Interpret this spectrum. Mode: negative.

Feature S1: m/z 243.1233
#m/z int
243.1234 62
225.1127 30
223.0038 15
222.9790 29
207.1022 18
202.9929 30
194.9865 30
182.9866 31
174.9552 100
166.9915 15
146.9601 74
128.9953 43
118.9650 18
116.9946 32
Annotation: Ion C12H19O5-, likely [M-H]- of C12H20O5; structure open. Some main peaks are unassigned, so the spectrum may be mixed. The spectrum may be mixed. Elutes at 351 s. Collision energy 40.

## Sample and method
Sample origin: Edwardsiella tarda
MS platform: Agilent 6470A
Preparation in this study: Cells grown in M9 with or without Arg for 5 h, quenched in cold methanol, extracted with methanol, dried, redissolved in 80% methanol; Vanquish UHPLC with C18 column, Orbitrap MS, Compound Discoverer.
Treatment: exogenous L-arginine
Time: 5 h
Medium: M9 minimal medium
Material: Bacterial cells
Strain: ATCC 15947
Study: Impact of Exogenous Arginine Addition on the Bacterial Metabolome
Repository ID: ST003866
